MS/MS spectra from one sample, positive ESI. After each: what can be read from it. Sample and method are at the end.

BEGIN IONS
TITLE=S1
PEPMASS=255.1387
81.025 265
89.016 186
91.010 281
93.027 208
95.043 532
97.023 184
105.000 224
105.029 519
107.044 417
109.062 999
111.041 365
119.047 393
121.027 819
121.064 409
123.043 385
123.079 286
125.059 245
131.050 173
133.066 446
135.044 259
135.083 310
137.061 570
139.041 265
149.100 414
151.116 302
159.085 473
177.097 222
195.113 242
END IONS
By mass alone: 125.059 C7H9O2+. Observed at 183 s.

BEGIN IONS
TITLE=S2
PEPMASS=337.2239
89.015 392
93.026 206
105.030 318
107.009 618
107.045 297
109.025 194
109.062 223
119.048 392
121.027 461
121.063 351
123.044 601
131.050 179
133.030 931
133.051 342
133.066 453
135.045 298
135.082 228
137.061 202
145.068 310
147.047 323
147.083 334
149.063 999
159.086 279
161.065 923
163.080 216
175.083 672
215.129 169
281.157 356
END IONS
By mass alone: 133.051 C6H5N4+. Observed at 184 s.

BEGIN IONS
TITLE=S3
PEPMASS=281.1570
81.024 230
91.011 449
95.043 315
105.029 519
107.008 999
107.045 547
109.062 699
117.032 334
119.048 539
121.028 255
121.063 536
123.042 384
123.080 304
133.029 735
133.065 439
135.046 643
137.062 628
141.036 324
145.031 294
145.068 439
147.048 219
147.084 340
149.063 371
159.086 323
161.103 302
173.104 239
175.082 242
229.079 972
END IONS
By mass alone: 123.080 C8H11O+. Observed at 184 s.

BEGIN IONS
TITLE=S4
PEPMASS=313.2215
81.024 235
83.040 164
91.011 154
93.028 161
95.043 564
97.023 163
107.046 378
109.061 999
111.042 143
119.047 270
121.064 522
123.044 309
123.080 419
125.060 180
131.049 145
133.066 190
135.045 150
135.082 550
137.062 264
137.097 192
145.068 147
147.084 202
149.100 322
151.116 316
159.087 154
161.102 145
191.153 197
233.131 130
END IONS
Unassigned. Observed at 192 s.

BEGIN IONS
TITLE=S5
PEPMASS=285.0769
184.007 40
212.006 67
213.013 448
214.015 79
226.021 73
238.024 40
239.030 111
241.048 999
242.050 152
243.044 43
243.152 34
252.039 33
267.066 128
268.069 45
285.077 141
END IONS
Ion formula probably C16H13O5+. A better scan would help confirm this. Observed at 197 s.

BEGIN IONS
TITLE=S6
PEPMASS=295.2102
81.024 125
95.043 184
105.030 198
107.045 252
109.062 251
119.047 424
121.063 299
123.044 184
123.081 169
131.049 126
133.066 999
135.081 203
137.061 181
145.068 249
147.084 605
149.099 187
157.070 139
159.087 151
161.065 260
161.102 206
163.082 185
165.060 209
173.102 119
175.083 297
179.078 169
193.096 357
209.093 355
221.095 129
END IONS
By mass alone: 123.081 C8H11O+. Observed at 198 s.

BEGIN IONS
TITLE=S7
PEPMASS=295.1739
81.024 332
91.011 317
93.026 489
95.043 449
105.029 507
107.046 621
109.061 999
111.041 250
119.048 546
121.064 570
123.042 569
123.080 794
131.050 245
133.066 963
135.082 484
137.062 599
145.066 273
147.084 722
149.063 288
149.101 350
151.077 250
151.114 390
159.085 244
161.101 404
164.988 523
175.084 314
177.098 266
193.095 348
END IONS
By mass alone: 123.080 C8H11O+. Observed at 200 s.

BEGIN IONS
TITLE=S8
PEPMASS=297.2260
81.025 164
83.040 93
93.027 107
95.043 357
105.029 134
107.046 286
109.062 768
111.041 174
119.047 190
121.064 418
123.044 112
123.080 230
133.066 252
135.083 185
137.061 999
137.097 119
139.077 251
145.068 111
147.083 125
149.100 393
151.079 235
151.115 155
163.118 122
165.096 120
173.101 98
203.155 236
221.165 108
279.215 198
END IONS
Losses from the precursor: H2O to 279.215. Observed at 204 s.

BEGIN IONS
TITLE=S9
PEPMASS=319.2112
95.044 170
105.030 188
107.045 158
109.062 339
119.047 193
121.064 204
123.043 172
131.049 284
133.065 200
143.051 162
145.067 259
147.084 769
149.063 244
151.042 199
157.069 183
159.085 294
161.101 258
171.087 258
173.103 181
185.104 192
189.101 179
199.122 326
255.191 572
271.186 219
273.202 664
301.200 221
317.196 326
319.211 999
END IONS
Losses from the precursor: H2O to 301.200. By mass alone: 173.103 C6H13N4O2+. Observed at 205 s.

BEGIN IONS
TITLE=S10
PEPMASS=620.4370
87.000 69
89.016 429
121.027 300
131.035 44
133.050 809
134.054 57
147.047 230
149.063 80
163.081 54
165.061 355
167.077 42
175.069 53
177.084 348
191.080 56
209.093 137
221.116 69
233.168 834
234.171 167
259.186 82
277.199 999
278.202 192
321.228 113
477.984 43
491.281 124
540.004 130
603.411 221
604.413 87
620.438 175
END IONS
Losses from the precursor: NH3 to 603.411. By mass alone: 133.050 C6H5N4+. Observed at 209 s.

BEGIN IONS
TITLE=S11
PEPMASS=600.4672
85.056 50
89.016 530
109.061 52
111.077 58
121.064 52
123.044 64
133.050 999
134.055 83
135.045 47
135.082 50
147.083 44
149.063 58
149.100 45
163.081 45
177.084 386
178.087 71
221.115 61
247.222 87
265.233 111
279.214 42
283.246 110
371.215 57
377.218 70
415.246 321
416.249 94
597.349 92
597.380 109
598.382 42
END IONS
By mass alone: 133.050 C6H5N4+, 121.064 C8H9O+. Observed at 216 s.

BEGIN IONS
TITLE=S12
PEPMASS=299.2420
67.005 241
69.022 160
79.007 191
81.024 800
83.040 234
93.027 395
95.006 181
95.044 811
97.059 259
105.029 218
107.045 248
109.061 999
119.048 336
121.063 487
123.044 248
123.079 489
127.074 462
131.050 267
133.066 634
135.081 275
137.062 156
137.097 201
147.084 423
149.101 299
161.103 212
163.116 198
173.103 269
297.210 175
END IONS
By mass alone: 173.103 C6H13N4O2+. Observed at 219 s.

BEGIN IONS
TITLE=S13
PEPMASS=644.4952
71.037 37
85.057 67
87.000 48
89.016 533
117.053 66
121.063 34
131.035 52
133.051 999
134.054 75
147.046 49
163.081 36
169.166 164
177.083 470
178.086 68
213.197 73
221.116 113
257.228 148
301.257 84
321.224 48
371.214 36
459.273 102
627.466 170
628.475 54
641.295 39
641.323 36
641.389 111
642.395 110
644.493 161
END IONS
Losses from the precursor: NH3 to 627.466. By mass alone: 133.051 C6H5N4+. Observed at 220 s.

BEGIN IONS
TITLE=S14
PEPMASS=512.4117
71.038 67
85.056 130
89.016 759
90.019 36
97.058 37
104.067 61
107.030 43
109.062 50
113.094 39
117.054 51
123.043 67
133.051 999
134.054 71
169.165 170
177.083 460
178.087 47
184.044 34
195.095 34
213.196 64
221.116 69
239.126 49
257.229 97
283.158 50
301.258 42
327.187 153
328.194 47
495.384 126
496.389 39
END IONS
Losses from the precursor: NH3 to 495.384. By mass alone: 133.051 C6H5N4+. Observed at 222 s.

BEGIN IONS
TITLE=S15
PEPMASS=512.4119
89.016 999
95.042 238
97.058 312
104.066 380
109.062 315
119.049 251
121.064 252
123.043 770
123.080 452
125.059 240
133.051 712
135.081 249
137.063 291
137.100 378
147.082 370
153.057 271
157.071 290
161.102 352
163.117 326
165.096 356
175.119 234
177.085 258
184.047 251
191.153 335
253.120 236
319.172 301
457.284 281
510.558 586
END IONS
By mass alone: 135.081 C9H11O+, 133.051 C6H5N4+, 123.080 C8H11O+. Observed at 224 s.

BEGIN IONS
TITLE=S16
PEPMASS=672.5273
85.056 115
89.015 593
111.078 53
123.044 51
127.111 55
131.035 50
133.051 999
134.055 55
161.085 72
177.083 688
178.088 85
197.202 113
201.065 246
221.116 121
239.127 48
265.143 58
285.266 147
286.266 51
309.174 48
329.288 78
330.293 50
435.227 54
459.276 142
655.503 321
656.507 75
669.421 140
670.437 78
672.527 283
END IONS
By mass alone: 133.051 C6H5N4+. Observed at 235 s.

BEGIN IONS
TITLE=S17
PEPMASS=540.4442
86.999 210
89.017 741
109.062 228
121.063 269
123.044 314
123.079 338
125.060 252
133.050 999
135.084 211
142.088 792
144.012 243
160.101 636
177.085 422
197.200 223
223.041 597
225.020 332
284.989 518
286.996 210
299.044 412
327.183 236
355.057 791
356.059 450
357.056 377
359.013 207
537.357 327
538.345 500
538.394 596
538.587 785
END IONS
By mass alone: 125.060 C7H9O2+. Observed at 238 s.

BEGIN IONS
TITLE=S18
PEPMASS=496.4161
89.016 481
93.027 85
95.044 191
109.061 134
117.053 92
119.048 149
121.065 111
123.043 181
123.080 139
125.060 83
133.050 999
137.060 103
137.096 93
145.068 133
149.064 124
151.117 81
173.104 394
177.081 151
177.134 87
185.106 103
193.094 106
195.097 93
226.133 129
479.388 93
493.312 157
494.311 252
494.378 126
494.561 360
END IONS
By mass alone: 173.104 C6H13N4O2+, 137.096 C9H13O+, 133.050 C6H5N4+, 125.060 C7H9O2+, 123.080 C8H11O+, 121.065 C8H9O+. Observed at 238 s.

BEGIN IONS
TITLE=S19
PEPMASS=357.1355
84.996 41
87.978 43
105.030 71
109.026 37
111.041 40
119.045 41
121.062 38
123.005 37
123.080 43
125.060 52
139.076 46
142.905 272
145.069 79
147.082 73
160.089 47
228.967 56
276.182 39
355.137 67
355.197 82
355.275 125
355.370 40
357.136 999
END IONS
By mass alone: 139.076 C8H11O2+, 125.060 C7H9O2+, 123.080 C8H11O+. Observed at 286 s.

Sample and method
Species: Pseudo-nitzschia multistriata
Acquired on: impact HD
Study design: and exo-metabolomes of different Pseudo-nitzschia multistriata diatom strains were profiled by LC-MS/MS. Cell pellets (endometabolome) and culture medium extracts (exometabolome) from many strains were analysed, together with medium blanks and QC runs.
Preparation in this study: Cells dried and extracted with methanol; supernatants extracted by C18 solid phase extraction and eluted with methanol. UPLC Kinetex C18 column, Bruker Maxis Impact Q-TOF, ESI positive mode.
Extract: methanol; C18 solid phase extraction
Material: culture supernatant (exometabolome)
Study: Pseudo-nitzschia multistriata
Keywords: Pseudo-nitzschia, Natural Products, Endometabolome, Exometabolome
